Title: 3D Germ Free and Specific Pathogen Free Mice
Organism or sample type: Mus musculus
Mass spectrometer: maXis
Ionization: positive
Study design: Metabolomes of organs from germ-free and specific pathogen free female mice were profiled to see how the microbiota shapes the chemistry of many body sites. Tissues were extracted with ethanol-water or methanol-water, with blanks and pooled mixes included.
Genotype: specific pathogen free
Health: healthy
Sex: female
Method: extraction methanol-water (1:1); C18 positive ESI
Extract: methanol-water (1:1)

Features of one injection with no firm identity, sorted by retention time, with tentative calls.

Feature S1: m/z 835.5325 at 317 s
353.2447 (131) [C22H34NaO2+]
354.2481 (35)
355.2623 (36)
371.2631 (59)
373.2728 (83)
389.2661 (112) [C22H38NaO4+]
390.2700 (34)
391.2844 (96) [C24H39O4+]
407.2825 (109)
424.3065 (98)
426.3186 (35)
427.2435 (42)
429.2614 (512)
430.2646 (106)
431.2764 (999) [C24H40NaO5+]
432.2790 (125)
447.2729 (48)
632.4062 (34)
ID: Ion formula C48H76NaO10+; adduct and structure open. A better scan would help confirm this.

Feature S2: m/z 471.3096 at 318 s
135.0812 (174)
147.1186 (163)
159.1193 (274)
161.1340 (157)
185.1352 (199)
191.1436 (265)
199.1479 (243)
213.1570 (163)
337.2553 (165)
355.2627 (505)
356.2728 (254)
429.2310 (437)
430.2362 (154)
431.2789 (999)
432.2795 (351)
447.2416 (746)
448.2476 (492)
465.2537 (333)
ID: Tentative composition C29H43O5+. Much of the strong signal is not assigned to this ion.

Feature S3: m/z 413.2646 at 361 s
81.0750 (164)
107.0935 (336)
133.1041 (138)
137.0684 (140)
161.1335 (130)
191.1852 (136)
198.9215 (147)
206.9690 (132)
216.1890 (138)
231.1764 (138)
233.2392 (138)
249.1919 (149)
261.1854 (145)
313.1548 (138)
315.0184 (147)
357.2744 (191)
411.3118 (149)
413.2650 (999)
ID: Tentative composition C24H38NaO4+. A better scan would help confirm this. Much of the strong signal is not assigned to this ion.

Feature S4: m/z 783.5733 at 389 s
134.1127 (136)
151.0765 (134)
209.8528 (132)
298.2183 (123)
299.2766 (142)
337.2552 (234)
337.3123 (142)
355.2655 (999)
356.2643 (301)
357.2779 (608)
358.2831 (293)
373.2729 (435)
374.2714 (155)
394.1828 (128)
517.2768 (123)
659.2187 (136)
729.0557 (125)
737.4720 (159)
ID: Tentative composition C48H79O8+. A better scan would help confirm this. Much of the strong signal is not assigned to this ion.

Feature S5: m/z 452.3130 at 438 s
84.0860 (68)
86.1028 (70)
95.0914 (89)
97.0990 (69)
107.0916 (67)
112.1249 (63)
113.0037 (87)
120.0921 (65)
155.0142 (64)
212.2355 (64)
275.1912 (69)
280.3008 (999) [C19H38N+]
281.3011 (157)
298.3087 (410) [C19H40NO+]
337.2703 (69)
353.3060 (65) [C22H41O3+]
434.2985 (82)
449.3345 (75)
ID: Tentative composition C22H47NO6P+.

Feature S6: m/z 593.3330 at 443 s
120.0870 (131)
180.1067 (664)
181.1097 (141)
248.2172 (95)
257.1592 (104) [C11H21N4O3+]
273.8672 (120)
301.1566 (999) [C20H19N3+•]
301.2003 (141) [C16H29O5+]
302.1574 (138)
306.2185 (110) [C17H28N3O2+]
315.1635 (89)
399.2473 (110) [C20H35N2O6+]
467.2536 (141) [C27H35N2O5+]
535.2668 (92)
546.3567 (85)
546.7285 (110)
559.4487 (97)
593.3378 (87) [C33H45N4O6+ precursor]
ID: Tentative composition C33H45N4O6+.
Candidates for C33H44N4O6 [M+H]+, with the chance of each: Urobilinogen, CCC1=C(C)C(Cc2[nH]c(Cc3[nH]c(CC4NC(=O)C(C)=C4CC)c(C)c3CCC(=O)O)c(CCC(=O)O)c2C)NC1=O 25% | CCC1=C(C)C(Cc2[nH]c(Cc3[nH]c(C=C4NC(O)C(C)C4CC)c(C)c3CCC(=O)O)c(CCC(=O)O)c2C)=NC1=O 3% | something else 72%

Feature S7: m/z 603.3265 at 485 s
83.0919 (201)
97.0776 (212)
111.1176 (188) [C8H15+]
142.9671 (185)
154.1287 (171)
195.0021 (345) [C3H9NaO6P+]
247.0375 (260)
265.0464 (999)
301.1487 (171)
319.2238 (254) [C18H32NaO3+]
322.2819 (190)
339.2867 (417) [C19H40NaO3+]
340.0892 (171)
441.2364 (207) [C21H39NaO6P+]
449.2331 (179)
459.2464 (439) [C21H41NaO7P+]
460.2482 (204)
603.3192 (489)
ID: Tentative composition C28H53NaO10P+. Class: Glycerophospholipids.

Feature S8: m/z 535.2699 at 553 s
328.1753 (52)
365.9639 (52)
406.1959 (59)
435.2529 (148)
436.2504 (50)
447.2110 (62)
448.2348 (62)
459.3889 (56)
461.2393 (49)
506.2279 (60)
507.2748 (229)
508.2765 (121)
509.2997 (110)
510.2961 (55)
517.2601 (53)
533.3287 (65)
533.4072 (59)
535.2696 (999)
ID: Mass differences fit H2O to 517.2601, CO to 507.2748.

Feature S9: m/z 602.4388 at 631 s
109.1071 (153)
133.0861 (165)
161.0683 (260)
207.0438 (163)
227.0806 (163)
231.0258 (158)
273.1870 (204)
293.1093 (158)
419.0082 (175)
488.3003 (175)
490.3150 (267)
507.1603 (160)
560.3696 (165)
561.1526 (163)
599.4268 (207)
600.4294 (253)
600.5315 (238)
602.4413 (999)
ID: Tentative composition C34H61NNaO6+. A better scan would help confirm this.

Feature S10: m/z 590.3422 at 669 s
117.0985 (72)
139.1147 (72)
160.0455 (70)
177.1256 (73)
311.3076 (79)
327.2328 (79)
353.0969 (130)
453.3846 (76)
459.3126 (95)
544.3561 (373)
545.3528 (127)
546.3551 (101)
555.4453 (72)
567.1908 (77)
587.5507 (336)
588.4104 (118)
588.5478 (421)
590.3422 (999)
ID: Mass differences fit CO2 to 546.3551.
